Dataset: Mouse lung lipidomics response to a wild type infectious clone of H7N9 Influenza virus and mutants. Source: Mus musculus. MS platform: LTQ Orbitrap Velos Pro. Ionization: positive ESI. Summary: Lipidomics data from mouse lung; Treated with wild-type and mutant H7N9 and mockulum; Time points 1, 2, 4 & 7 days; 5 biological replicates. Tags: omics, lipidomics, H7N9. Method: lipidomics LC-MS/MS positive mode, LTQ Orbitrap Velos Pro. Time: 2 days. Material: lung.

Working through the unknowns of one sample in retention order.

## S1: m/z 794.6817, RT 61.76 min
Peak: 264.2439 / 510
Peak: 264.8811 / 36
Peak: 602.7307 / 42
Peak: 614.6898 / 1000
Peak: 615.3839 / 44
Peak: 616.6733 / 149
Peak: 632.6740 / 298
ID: Ion formula C48H92NO7+; adduct and structure open. A better scan would help confirm this.

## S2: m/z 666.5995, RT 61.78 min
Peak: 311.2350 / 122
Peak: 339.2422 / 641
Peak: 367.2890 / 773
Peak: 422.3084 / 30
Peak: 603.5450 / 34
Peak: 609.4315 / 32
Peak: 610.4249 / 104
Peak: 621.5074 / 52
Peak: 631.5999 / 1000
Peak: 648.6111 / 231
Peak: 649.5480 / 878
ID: Ion formula probably C41H80NO5+. A better scan would help confirm this. Much of the strong signal is not assigned to this ion.

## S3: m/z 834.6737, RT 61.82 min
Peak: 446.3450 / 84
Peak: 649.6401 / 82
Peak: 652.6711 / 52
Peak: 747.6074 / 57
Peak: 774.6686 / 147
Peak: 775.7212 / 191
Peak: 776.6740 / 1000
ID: A weak lead: HexCer 42:1;O2, C48H93NO8, [M+Na]+. Another ion of the same compound would help confirm this.
Annotated peaks: 446.3450 C24H48NO6+

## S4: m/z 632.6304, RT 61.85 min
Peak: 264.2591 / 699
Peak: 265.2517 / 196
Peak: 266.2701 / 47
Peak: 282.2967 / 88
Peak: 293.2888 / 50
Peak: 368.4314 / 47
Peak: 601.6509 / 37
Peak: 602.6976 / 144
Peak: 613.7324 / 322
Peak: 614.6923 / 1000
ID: Ion formula C42H82NO2+; adduct and structure open. A better scan would help confirm this. Much of the strong signal is not assigned to this ion.

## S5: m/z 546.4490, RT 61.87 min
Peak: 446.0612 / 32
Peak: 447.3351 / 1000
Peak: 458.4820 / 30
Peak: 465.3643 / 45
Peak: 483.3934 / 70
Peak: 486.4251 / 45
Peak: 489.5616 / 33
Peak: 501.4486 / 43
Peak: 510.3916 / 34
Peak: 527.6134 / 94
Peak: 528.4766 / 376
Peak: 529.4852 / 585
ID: Ion formula probably C34H60NO4+.

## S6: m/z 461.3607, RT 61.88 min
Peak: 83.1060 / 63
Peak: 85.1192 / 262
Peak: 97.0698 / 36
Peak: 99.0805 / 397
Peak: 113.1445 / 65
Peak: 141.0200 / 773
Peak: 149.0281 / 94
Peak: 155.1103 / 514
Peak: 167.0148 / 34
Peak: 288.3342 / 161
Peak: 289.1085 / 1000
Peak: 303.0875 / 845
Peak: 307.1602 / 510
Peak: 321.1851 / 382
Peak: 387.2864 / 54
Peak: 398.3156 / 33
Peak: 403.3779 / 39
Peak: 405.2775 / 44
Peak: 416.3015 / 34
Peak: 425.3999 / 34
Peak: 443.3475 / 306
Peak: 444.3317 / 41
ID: Ion formula C29H49O4+; adduct and structure open. A better scan would help confirm this. Much of the strong signal is not assigned to this ion.

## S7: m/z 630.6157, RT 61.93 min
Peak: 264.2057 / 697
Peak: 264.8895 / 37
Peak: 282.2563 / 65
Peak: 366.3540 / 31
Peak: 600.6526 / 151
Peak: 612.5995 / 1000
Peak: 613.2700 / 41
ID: Ion formula C42H80NO2+; adduct and structure open. A better scan would help confirm this.

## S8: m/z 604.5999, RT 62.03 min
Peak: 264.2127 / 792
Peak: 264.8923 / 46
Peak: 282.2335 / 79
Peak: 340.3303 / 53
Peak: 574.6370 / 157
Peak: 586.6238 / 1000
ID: Ion formula C40H78NO2+; adduct and structure open. A better scan would help confirm this. Much of the strong signal is not assigned to this ion.

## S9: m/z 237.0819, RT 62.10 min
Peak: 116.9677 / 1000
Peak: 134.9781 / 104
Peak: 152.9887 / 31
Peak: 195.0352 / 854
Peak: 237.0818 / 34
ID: Likely calcium adduct ion: CaC8H21O3S+.

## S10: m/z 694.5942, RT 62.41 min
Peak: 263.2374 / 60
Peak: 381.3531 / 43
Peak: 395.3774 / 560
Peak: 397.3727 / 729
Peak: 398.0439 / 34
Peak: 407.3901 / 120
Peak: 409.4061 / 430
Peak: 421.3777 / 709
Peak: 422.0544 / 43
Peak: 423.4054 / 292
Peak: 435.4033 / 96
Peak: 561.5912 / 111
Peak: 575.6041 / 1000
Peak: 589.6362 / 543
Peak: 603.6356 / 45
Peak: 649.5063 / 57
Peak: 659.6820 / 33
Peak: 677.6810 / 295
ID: Ion formula C42H80NO6+; adduct and structure open. A better scan would help confirm this.

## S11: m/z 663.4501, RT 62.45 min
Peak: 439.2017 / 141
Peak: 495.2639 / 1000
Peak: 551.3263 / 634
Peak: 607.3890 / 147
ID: Likely Tris(2,4-di-tert-butylphenyl)phosphate, CC(C)(C)c1ccc(OP(=O)(Oc2ccc(C(C)(C)C)cc2C(C)(C)C)Oc2ccc(C(C)(C)C)cc2C(C)(C)C)c(C(C)(C)C)c1 (C42H63O4P, [M+H]+).
Chance of each structure for C42H63O4P [M+H]+: Tris(2,4-di-tert-butylphenyl)phosphate, CC(C)(C)c1ccc(OP(=O)(Oc2ccc(C(C)(C)C)cc2C(C)(C)C)Oc2ccc(C(C)(C)C)cc2C(C)(C)C)c(C(C)(C)C)c1 0.80; tris(3,5-ditert-butylphenyl) phosphate, CC(C)(C)c1cc(OP(=O)(Oc2cc(C(C)(C)C)cc(C(C)(C)C)c2)Oc2cc(C(C)(C)C)cc(C(C)(C)C)c2)cc(C(C)(C)C)c1 0.04; other 0.16
Annotated peaks: 439.2017 C26H32O4P+; 495.2639 C30H40O4P+; 551.3263 C34H48O4P+; 607.3890 C38H56O4P+

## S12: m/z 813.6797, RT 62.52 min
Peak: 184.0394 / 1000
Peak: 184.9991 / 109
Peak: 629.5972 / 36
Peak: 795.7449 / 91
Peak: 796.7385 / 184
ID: Ion formula probably C47H94N2O6P+. A better scan would help confirm this.
Annotated peaks: 184.0394 C11H6NO2+; 184.9991 C7H6O4P+

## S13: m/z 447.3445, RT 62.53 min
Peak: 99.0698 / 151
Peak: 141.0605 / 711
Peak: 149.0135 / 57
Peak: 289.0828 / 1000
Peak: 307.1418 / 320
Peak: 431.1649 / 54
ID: Ion formula probably C28H47O4+. A better scan would help confirm this. Much of the strong signal is not assigned to this ion.

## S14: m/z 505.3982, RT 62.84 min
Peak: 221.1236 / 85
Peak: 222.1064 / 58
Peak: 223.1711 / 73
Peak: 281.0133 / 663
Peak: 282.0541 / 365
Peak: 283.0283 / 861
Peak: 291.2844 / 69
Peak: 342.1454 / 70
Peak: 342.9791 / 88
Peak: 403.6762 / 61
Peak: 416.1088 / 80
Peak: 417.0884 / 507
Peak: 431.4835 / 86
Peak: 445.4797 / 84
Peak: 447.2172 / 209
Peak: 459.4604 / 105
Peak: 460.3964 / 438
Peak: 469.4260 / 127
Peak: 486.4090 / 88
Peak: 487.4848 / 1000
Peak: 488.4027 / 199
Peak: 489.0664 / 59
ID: Reads as siloxane background ion. A better scan would help confirm this.

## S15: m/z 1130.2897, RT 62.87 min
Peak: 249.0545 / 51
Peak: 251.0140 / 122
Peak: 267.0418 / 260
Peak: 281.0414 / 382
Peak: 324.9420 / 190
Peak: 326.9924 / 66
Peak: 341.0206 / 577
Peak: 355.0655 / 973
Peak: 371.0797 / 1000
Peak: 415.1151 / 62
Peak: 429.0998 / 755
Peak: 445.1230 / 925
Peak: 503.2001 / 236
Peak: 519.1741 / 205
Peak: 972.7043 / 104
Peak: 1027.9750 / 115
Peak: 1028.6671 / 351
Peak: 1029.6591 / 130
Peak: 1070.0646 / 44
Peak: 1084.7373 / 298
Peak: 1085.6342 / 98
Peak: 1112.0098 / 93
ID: Reads as siloxane background ion. A better scan would help confirm this.

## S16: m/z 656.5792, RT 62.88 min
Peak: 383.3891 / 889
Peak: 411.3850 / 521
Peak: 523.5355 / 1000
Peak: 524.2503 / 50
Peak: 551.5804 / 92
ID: Ion formula C39H78NO6+; adduct and structure open. A better scan would help confirm this.

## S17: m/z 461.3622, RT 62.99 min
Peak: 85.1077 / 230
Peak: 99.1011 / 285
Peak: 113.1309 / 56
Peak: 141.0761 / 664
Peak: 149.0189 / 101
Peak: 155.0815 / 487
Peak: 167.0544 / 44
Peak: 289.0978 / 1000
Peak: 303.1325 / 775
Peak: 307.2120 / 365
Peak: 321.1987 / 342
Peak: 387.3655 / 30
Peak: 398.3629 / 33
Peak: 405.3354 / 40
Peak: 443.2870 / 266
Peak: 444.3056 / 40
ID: Ion formula probably C29H49O4+. A better scan would help confirm this. Much of the strong signal is not assigned to this ion.

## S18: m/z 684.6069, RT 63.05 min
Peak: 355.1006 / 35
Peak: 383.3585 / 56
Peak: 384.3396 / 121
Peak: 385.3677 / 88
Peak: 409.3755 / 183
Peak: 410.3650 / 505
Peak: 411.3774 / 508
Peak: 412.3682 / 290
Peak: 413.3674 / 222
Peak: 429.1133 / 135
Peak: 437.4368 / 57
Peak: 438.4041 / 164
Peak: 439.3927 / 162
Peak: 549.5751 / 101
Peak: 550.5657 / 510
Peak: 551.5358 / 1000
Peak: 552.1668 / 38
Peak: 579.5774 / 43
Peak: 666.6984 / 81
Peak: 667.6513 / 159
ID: Ion formula probably C41H82NO6+. A better scan would help confirm this.

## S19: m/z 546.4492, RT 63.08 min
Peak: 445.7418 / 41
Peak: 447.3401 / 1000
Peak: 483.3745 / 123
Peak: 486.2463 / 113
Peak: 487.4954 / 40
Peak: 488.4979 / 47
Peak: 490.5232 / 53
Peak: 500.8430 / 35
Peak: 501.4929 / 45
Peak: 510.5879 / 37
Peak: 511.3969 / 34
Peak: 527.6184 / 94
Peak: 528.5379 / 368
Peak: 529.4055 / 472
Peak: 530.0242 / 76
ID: Ion formula probably C34H60NO4+. Much of the strong signal is not assigned to this ion.

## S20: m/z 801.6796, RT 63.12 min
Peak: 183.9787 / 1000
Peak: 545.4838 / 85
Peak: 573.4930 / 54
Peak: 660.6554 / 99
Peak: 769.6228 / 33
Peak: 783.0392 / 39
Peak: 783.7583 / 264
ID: Ion formula probably C46H94N2O6P+.

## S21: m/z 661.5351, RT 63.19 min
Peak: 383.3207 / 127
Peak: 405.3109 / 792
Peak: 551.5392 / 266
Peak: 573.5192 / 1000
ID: C39H74NaO6+; most likely C39H74O6 as [M+Na]+. No structure assigned. A better scan would help confirm this.
Annotated peaks: 551.5392 C36H71O3+; 573.5192 C36H70NaO3+

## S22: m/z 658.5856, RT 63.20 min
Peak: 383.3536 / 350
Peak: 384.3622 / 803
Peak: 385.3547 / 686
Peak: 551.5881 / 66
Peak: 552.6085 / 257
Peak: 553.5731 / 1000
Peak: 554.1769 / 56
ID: Ion formula probably C39H78NO6+. The selected precursor is its M+2 isotope peak.
